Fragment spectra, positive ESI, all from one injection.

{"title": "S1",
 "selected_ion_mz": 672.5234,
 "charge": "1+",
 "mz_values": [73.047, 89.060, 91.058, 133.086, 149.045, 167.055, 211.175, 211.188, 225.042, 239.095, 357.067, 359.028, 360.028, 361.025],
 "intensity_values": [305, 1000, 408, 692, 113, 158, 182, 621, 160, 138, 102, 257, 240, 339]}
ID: Composition C34H74NO11+; not identified further. This scan alone may not settle the call. The spectrum may be mixed. Retention time: 11.6 min. Energy setting: 30.

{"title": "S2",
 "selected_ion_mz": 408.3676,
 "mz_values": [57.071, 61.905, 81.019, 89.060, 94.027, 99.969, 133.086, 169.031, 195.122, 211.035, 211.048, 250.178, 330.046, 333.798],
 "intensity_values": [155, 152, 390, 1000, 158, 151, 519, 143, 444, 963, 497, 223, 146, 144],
 "assignment": ["C4H9+", "", "CH5O4+", "", "", "", "", "", "C8H19O5+", "", "", "", "", ""]}
ID: Tentative composition C22H50NO5+. The call may need more than this one scan. Confidence 0.74. The spectrum may be mixed. Retention time: 11.6 min. Energy setting: 30.
Chance of each structure for C22H46O5 [M+NH4]+: 0.19 2-[2-[2-(2-tetradecoxyethoxy)ethoxy]ethoxy]ethanol, CCCCCCCCCCCCCCOCCOCCOCCOCCO | 0.81 not listed

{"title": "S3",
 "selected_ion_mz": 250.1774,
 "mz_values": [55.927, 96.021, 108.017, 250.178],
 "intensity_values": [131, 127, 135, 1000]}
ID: Composition C13H25NNaO2+; not identified further. This ion alone may not settle the call. Retention time: 11.7 min. Energy setting: 30.

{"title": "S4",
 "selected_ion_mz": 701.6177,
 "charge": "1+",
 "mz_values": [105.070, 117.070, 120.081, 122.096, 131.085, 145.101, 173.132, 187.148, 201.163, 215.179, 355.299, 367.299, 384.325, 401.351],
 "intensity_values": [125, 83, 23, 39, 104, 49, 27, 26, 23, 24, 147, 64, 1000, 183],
 "assignment": ["C8H9+", "C9H9+", "", "", "C10H11+", "C11H13+", "", "", "", "", "", "", "", ""]}
ID: Tentative composition C44H81N2O4+. Class: Fatty Acyls. Confidence 0.67. Retention time: 11.7 min. Energy setting: 30.
Chance of each structure for C44H80N2O4 [M+H]+: 0.51 CCCCCCC(O)CCCCCCCCCCC(=O)NCc1cccc(CNC(=O)CCCCCCCCCCC(O)CCCCCC)c1 | 0.49 not listed

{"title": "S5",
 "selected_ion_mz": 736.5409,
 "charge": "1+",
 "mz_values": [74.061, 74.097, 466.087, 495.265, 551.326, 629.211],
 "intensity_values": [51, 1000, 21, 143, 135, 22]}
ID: Formula candidates: C48H70N3O3+ 0.24. By mass alone: 74.097 C4H12N+, 74.061 C3H8NO+. Retention time: 11.7 min. Energy setting: 30.

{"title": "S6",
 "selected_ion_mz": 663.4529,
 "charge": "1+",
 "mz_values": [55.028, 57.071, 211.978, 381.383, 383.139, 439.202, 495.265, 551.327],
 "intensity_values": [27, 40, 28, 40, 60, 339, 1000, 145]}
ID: [M+H]+ of C42H63O4P, probably Tris(2,4-di-tert-butylphenyl)phosphate, CC(C)(C)c1ccc(OP(=O)(Oc2ccc(C(C)(C)C)cc2C(C)(C)C)Oc2ccc(C(C)(C)C)cc2C(C)(C)C)c(C(C)(C)C)c1. Retention time: 11.7 min. Energy setting: 30.

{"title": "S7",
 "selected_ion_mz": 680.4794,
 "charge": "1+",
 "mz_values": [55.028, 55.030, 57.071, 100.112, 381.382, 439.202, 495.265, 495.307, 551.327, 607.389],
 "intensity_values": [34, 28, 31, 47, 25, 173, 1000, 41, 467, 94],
 "assignment": ["", "", "", "", "", "", "C30H40O4P+", "", "", ""]}
ID: [M+NH4]+ of C42H63O4P; best candidate, uncertain: Tris(2,4-di-tert-butylphenyl)phosphate, CC(C)(C)c1ccc(OP(=O)(Oc2ccc(C(C)(C)C)cc2C(C)(C)C)Oc2ccc(C(C)(C)C)cc2C(C)(C)C)c(C(C)(C)C)c1. Class: Organic phosphoric acids and derivatives. Confidence 0.62. Retention time: 11.7 min. Energy setting: 30.
Chance of each structure for C42H63O4P [M+NH4]+: 0.62 Tris(2,4-di-tert-butylphenyl)phosphate, CC(C)(C)c1ccc(OP(=O)(Oc2ccc(C(C)(C)C)cc2C(C)(C)C)Oc2ccc(C(C)(C)C)cc2C(C)(C)C)c(C(C)(C)C)c1 | 0.38 not listed

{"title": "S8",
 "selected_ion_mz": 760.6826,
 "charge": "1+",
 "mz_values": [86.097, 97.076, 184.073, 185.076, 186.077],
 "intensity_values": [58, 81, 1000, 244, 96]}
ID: By mass alone: 97.076 C5H9N2+, 86.097 C5H12N+. The spectrum may be mixed. Retention time: 11.7 min. Energy setting: 30.

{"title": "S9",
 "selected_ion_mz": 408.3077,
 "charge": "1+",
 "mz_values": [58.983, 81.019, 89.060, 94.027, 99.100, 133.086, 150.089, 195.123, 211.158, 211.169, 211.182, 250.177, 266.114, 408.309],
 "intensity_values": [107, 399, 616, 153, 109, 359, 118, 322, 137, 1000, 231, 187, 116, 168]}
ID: By mass alone: 133.086 C6H13O3+, 89.060 C4H9O2+. Retention time: 11.7 min. Energy setting: 30.

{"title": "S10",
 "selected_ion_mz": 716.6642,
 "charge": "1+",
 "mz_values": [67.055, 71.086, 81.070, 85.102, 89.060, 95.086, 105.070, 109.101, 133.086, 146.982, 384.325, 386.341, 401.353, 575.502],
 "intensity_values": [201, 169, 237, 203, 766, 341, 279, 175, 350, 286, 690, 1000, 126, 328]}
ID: By mass alone: 133.086 C6H13O3+, 109.101 C8H13+, 105.070 C8H9+, 95.086 C7H11+, 89.060 C4H9O2+, 85.102 C6H13+, 81.070 C6H9+, 71.086 C5H11+, 67.055 C5H7+. Retention time: 11.7 min. Energy setting: 30.

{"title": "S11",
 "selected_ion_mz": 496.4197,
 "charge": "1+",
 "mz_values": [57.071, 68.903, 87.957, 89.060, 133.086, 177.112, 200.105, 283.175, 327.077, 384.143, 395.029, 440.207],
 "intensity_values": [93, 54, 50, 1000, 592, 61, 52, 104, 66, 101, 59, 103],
 "assignment": ["C4H9+", "", "", "", "", "", "", "C12H27O7+", "", "", "", ""]}
ID: C26H58NO7+; most likely C26H54O7 as [M+NH4]+. No structure assigned. Confidence 0.87. Retention time: 11.7 min. Energy setting: 30.
Chance of each structure for C26H54O7 [M+NH4]+: 0.30 3,6,9,12,15,18-Hexaoxadotriacontan-1-ol, CCCCCCCCCCCCCCOCCOCCOCCOCCOCCOCCO | 0.07 CCCCCCCCCCCCC(C)OCCOCCOCCOCCOCCOCCO (in silico) | 0.63 not listed

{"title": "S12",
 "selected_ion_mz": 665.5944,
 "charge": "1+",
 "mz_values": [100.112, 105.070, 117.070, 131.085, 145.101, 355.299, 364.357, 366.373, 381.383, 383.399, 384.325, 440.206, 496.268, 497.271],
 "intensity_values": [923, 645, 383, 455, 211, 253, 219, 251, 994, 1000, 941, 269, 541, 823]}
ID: By mass alone: 145.101 C11H13+, 131.085 C10H11+, 117.070 C9H9+, 105.070 C8H9+, 100.112 C6H14N+. The spectrum may be mixed. Retention time: 11.7 min. Energy setting: 30.

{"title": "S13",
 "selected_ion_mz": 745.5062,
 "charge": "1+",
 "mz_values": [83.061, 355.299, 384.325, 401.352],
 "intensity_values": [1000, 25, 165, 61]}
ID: Formula candidates: C36H69N6O10+ 0.09. By mass alone: 83.061 C4H7N2+. Retention time: 11.7 min. Energy setting: 30.

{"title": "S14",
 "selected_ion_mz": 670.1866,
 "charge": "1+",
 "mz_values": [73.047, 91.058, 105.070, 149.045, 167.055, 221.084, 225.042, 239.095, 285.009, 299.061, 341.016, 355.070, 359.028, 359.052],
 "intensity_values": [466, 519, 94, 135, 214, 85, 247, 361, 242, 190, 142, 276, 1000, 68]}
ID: Reads as siloxane background ion. Confidence 0.95. Retention time: 11.7 min. Energy setting: 30.

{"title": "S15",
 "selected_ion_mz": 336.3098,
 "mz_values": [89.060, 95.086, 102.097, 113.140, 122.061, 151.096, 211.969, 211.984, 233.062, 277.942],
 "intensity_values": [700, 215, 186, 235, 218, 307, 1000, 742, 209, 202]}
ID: By mass alone: 95.086 C7H11+, 89.060 C4H9O2+. Retention time: 11.7 min. Energy setting: 30.

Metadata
Mass spectrometer: Thermo Q Exactive HF-X Orbitrap
Run details: run type: pooled QC; method: reversed phase C30, polarity switching; sample source: Plasma VLDL Fraction; sec fraction: QC Pool; chromatography: Reversed phase; Thermo Accucore C30 (150 x 2.1 mm, 2.6 µm); material: Blood (plasma)
Dataset: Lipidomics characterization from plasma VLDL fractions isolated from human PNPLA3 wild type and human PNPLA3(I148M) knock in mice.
